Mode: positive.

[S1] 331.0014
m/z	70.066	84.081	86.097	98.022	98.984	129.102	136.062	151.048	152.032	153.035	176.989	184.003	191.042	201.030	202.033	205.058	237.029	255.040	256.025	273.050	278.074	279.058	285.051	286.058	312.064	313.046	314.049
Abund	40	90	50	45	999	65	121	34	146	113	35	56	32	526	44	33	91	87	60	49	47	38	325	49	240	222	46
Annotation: Fragments with one fitting formula: 86.097 C5H12N+, 84.081 C5H10N+. Formula: undetermined. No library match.

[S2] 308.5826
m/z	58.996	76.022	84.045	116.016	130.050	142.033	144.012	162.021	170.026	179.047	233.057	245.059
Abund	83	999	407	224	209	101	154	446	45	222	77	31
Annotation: Fragments with one fitting formula: 84.045 C4H6NO+. Often a marker: 84.045 (glutamate or glutamine fragment); isomers are possible. Formula: undetermined. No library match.

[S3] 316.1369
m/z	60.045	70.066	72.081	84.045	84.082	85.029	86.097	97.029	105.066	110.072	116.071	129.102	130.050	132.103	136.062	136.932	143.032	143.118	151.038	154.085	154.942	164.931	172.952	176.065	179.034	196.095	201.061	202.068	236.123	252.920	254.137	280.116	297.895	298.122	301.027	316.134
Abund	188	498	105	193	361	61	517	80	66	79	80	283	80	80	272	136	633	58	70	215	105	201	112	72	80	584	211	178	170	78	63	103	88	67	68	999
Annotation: Mass differences fit C6H10O5 to 154.085. Fragments with one fitting formula: 116.071 C5H10NO2+, 97.029 C5H5O2+, 86.097 C5H12N+, 84.082 C5H10N+, 84.045 C4H6NO+, 72.081 C4H10N+, 70.066 C4H8N+, 60.045 C2H6NO+. Often a marker: 86.097 (leucine or isoleucine immonium), 84.082 (lysine or pipecolate immonium), 84.045 (glutamate or glutamine fragment); isomers are possible. Formula: undetermined. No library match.

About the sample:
Organism listed for the study: Rattus norvegicus
Mass spectrometer: Thermo Q Exactive HF-X Orbitrap
Method: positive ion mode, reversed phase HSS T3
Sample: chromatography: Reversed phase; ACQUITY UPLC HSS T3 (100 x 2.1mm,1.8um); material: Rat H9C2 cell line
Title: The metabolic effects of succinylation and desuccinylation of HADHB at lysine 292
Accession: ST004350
